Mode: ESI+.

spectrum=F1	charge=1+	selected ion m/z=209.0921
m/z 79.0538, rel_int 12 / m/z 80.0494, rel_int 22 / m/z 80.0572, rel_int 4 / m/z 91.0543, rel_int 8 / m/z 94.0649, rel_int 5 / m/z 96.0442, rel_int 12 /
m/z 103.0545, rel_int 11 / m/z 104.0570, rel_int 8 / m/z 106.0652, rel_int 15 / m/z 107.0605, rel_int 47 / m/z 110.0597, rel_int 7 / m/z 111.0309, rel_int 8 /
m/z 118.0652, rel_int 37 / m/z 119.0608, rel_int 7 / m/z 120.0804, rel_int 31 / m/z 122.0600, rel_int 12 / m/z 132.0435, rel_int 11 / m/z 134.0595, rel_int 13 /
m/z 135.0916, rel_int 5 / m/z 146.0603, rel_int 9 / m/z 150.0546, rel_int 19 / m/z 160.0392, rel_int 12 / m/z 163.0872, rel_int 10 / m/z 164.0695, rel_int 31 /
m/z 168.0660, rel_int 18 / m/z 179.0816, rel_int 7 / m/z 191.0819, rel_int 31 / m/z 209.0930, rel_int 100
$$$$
Fragments with one fitting formula: 168.0660 C8H10NO3+, 150.0546 C8H8NO2+, 135.0916 C8H11N2+, 122.0600 C7H8NO+, 120.0804 C8H10N+, 119.0608 C7H7N2+, 118.0652 C8H8N+, 110.0597 C6H8NO+, 107.0605 C6H7N2+, 106.0652 C7H8N+, 103.0545 C8H7+, 96.0442 C5H6NO+, 94.0649 C6H8N+, 91.0543 C7H7+, 80.0494 C5H6N+, 79.0538 C6H7+. Possible markers: 120.0804 (phenylalanine immonium), 91.0543 (benzyl or tropylium). Retention 7.4 min.

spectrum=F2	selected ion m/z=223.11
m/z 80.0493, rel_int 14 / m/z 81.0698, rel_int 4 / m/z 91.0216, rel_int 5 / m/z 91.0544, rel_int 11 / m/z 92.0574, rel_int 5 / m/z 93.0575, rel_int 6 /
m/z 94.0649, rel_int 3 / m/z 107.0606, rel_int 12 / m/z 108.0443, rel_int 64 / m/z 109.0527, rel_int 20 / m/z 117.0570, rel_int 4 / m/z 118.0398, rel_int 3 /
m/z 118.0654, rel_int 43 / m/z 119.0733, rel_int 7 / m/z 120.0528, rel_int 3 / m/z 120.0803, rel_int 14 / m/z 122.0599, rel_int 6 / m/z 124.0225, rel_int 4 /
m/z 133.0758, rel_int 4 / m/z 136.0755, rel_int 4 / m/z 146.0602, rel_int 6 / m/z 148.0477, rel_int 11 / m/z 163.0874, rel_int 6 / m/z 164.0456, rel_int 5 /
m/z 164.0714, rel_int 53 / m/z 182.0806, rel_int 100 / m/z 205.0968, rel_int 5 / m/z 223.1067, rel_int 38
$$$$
Fragments with one fitting formula: 91.0544 C7H7+. Retention 7.4 min.

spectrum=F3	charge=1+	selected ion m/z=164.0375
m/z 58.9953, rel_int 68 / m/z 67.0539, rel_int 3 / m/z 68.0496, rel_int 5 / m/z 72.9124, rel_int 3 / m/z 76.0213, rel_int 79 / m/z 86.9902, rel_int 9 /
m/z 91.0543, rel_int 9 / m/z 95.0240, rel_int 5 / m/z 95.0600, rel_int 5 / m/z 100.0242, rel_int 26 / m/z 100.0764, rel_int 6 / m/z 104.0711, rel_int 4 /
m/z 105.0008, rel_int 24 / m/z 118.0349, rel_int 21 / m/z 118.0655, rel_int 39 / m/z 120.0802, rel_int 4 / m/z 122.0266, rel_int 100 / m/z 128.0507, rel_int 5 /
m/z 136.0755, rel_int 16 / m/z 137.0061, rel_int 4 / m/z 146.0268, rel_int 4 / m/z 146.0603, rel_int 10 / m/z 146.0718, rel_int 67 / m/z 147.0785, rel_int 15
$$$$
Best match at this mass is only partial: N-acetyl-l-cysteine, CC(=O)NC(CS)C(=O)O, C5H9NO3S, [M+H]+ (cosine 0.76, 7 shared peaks). Fragments with one fitting formula: 91.0543 C7H7+, 68.0496 C4H6N+. Retention 7.5 min.

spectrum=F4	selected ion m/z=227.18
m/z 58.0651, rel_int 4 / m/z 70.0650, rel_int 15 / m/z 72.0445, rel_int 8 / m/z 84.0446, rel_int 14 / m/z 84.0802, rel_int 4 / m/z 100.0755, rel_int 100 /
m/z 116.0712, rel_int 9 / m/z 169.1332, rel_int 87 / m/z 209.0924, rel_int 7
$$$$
Unassigned. Retention 7.5 min.

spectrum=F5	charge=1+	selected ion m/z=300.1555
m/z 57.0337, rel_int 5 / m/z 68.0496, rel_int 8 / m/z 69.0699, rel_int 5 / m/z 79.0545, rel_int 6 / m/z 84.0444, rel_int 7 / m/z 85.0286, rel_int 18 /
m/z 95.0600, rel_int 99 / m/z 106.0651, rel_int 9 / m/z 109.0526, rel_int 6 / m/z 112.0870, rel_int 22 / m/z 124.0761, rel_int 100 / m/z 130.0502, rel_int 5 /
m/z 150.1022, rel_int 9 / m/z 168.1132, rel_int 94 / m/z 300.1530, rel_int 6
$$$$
Fragments with one fitting formula: 168.1132 C8H14N3O+, 150.1022 C8H12N3+, 130.0502 C5H8NO3+, 124.0761 C7H10NO+, 112.0870 C5H10N3+, 106.0651 C7H8N+, 95.0600 C5H7N2+, 85.0286 C4H5O2+, 84.0444 C4H6NO+, 79.0545 C6H7+, 69.0699 C5H9+, 68.0496 C4H6N+, 57.0337 C3H5O+. Retention 7.5 min.

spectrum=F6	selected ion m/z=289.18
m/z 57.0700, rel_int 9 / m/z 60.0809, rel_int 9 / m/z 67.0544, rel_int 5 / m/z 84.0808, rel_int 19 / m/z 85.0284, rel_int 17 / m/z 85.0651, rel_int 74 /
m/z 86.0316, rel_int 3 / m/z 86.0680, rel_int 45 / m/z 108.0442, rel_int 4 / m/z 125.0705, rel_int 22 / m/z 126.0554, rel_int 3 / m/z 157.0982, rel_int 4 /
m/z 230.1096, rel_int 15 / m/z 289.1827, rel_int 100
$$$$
Fragments with one fitting formula: 125.0705 C6H9N2O+, 85.0651 C5H9O+, 85.0284 C4H5O2+, 84.0808 C5H10N+, 67.0544 C5H7+, 60.0809 C3H10N+, 57.0700 C4H9+. Possible markers: 85.0284 (the acylcarnitine marker), 84.0808 (lysine or pipecolate immonium). Retention 7.5 min.

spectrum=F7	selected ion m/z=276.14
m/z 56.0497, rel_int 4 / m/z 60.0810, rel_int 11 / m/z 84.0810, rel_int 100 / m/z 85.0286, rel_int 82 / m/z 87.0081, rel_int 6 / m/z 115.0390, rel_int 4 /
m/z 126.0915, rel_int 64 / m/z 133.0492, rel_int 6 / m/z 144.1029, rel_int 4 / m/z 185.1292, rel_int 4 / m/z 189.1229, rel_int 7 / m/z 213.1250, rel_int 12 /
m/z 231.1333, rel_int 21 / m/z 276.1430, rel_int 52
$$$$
Fragments with one fitting formula: 126.0915 C7H12NO+, 87.0081 C3H3O3+, 84.0810 C5H10N+, 60.0810 C3H10N+. Possible markers: 84.0810 (lysine or pipecolate immonium). Retention 7.6 min.

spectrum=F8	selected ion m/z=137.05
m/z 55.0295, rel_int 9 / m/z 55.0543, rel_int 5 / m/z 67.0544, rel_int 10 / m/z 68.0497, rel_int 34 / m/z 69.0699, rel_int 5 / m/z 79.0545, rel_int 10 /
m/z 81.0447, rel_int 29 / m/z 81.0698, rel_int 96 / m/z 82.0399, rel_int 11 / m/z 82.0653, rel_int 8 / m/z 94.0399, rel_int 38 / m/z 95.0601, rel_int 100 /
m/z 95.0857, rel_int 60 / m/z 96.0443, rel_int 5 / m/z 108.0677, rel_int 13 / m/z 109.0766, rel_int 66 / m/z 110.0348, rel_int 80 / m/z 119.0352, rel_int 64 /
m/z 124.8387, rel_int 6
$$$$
Not annotated. Retention 7.7 min.

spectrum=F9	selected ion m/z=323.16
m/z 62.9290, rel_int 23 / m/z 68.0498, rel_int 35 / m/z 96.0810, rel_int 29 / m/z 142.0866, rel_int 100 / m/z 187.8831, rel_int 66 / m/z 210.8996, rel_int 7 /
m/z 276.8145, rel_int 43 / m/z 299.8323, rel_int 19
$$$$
Fragments with one fitting formula: 142.0866 C7H12NO2+, 96.0810 C6H10N+, 68.0498 C4H6N+. Retention 7.7 min.

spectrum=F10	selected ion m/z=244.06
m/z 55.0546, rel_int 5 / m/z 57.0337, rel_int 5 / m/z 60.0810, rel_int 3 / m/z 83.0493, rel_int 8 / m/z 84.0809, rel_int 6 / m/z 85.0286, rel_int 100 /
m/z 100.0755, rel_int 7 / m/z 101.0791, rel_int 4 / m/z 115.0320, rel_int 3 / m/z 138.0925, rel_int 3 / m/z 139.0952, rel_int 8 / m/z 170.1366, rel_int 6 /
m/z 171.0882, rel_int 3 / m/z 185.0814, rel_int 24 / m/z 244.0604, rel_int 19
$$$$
Fragments with one fitting formula: 100.0755 C5H10NO+, 85.0286 C4H5O2+, 84.0809 C5H10N+, 83.0493 C5H7O+, 55.0546 C4H7+. Possible markers: 85.0286 (the acylcarnitine marker). Retention 7.8 min.

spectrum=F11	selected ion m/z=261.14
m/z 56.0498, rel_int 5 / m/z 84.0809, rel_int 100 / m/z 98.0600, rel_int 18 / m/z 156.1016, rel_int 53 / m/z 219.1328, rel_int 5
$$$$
Fragments with one fitting formula: 84.0809 C5H10N+, 56.0498 C3H6N+. Possible markers: 84.0809 (lysine or pipecolate immonium). Retention 7.8 min.

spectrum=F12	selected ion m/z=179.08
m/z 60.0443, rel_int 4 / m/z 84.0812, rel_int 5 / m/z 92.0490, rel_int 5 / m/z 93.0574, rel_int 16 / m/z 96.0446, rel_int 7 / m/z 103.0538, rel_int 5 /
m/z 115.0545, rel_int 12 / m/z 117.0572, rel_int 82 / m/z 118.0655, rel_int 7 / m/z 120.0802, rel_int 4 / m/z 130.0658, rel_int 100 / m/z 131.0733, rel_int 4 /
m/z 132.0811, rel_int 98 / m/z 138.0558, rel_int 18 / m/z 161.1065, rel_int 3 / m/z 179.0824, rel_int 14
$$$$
Fragments with one fitting formula: 132.0811 C9H10N+, 118.0655 C8H8N+, 103.0538 C8H7+, 96.0446 C5H6NO+, 92.0490 C6H6N+, 84.0812 C5H10N+. Retention 7.9 min.

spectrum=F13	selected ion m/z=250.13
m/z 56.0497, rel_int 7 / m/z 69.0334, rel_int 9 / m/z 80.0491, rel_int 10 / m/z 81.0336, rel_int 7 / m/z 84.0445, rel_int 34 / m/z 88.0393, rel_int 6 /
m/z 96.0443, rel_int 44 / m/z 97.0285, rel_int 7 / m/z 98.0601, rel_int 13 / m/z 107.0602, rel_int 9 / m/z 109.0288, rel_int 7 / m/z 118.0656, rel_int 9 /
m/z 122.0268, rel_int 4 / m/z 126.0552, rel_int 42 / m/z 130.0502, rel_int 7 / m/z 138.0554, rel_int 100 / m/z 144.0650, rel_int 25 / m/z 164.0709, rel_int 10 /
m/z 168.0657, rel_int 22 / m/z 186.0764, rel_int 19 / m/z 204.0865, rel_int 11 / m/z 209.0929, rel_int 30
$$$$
Fragments with one fitting formula: 130.0502 C5H8NO3+, 118.0656 C8H8N+, 107.0602 C6H7N2+, 98.0601 C5H8NO+, 88.0393 C3H6NO2+, 84.0445 C4H6NO+, 80.0491 C5H6N+, 69.0334 C4H5O+, 56.0497 C3H6N+. Possible markers: 84.0445 (glutamate or glutamine fragment). Retention 7.9 min.

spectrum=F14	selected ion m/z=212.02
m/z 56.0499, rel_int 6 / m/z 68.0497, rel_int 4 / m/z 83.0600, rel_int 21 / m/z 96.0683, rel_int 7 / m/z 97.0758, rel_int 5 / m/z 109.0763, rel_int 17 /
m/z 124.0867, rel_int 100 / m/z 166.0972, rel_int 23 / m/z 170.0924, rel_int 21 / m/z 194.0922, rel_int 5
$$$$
Unassigned. Retention 8.0 min.

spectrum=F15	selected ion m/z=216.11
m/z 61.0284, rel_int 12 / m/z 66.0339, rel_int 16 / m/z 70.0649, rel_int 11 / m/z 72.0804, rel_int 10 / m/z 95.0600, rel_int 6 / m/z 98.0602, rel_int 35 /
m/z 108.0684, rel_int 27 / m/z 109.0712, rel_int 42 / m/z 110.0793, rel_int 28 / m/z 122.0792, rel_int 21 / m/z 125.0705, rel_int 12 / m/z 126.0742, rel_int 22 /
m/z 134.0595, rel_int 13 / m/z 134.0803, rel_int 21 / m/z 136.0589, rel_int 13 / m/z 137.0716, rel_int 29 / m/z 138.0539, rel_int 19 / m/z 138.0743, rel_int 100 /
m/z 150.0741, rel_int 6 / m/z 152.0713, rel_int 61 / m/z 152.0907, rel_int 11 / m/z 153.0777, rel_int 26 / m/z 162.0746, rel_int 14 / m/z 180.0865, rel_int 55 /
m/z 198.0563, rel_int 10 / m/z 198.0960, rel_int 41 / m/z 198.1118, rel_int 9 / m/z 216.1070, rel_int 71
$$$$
Fragments with one fitting formula: 125.0705 C6H9N2O+, 98.0602 C5H8NO+, 95.0600 C5H7N2+, 72.0804 C4H10N+, 70.0649 C4H8N+, 66.0339 C4H4N+. Retention 8.0 min.

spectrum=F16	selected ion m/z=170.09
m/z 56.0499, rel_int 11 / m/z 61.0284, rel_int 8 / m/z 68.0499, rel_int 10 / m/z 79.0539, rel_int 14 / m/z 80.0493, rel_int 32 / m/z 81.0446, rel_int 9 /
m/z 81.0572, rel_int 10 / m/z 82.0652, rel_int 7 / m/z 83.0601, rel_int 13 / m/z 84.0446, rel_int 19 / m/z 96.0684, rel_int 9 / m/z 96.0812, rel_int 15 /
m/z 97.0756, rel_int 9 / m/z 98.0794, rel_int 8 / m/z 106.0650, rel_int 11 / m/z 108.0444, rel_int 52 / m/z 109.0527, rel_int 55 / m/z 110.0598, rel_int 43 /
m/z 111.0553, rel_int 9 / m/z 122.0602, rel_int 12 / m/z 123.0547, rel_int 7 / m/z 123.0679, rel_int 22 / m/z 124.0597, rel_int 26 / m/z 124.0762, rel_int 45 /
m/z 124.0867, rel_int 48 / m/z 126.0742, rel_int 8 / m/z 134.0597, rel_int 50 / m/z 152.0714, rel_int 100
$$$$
Fragments with one fitting formula: 61.0284 C2H5O2+, 56.0499 C3H6N+. Retention 8.0 min.

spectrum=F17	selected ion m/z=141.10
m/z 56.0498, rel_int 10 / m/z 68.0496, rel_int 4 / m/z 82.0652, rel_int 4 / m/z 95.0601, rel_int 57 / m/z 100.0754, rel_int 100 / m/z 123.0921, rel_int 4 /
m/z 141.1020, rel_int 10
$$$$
Fragments with one fitting formula: 100.0754 C5H10NO+, 95.0601 C5H7N2+. Retention 8.0 min.

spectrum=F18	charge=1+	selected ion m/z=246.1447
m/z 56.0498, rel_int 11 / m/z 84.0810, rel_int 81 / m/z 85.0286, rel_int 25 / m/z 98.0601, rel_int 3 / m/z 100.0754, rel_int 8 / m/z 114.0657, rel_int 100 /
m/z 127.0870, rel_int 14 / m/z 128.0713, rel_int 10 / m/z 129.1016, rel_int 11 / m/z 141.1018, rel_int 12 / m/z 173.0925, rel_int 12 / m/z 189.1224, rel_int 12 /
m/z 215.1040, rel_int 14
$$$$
Fragments with one fitting formula: 173.0925 C7H13N2O3+, 141.1018 C7H13N2O+, 127.0870 C6H11N2O+, 114.0657 C4H8N3O+, 100.0754 C5H10NO+, 85.0286 C4H5O2+, 84.0810 C5H10N+, 56.0498 C3H6N+. Possible markers: 84.0810 (lysine or pipecolate immonium). Retention 8.1 min.

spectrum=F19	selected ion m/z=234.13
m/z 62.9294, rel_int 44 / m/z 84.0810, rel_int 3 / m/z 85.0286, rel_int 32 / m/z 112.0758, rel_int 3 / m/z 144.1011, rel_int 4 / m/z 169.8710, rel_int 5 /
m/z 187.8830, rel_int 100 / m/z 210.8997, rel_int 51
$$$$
Likely inorganic or metal-containing ion. Retention 8.1 min.

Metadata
Sample origin: Homo sapiens
Instrument: Q Exactive
Smoking: Smoker
Method: pHILIC, Q Exactive, positive mode MS/MS
Clinical group: resistant hypertension patients
Extract: chloroform/methanol/water (1:3:1)
Material: urine
Title: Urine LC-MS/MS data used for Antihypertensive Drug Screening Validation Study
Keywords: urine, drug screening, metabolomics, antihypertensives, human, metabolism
